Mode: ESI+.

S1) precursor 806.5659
95.0794 7
98.9791 3
105.0708 3 C8H9+
109.0936 3
124.9985 9 C2H6O4P+
146.9784 8
184.0747 9 C12H10NO+
185.0754 3
467.7195 2
603.5436 4
625.5133 3
749.5105 7 C43H74O8P+ (C3H7N lost)
750.5027 7 C42H73NO8P+ (C4H8 lost)
806.5633 100 C46H81NO8P+ (precursor)
Probably PC O-38:7;O, C46H80NO8P, as [M+H]+. Estimated probability 0.74. RT 1277 s.

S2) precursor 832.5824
109.0930 12
268.0028 21
288.1053 11
291.0082 11
478.3209 17 C22H50NNaO6P+
479.3392 12
523.3868 11
551.5273 13
552.5446 13
646.4447 22
678.4576 13
783.6268 14
800.3809 11
832.5866 100 C46H84NNaO8P+ (precursor)
A weak lead: PC 38:4, C46H84NO8P, [M+Na]+. This ion alone may not settle the call. Estimated probability 0.67. RT 1291 s.

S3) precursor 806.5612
95.0746 6
104.1077 15 C5H14NO+
107.0775 7
121.0970 13
124.9990 38 C2H6O4P+
146.9782 8
184.0752 28 C12H10NO+
465.2287 7
625.5309 9
678.4250 12
749.5027 18 C43H74O8P+ (C3H7N lost)
782.5652 15
796.4973 7
806.5670 100 C46H81NO8P+ (precursor)
C46H81NO8P+; most likely C46H80NO8P as [M+H]+. No structure assigned. Likely class: Glycerophospholipids. Estimated probability 0.74. RT 1308 s.

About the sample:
Source: Homo sapiens
Acquired on: micrOTOF-Q II
Material: blood
Method: reverse phase C18, ESI positive, micrOTOF-Q II
Extract: acetonitrile-methanol (1:1)
Clinical group: COVID-19 (SARS-CoV-2), hospitalized
Study: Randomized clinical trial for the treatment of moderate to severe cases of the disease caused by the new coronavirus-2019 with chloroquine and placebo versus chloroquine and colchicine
Tags: SARS-CoV-2, Covid-19, chloroquine, colchicine, CoronaMassKB
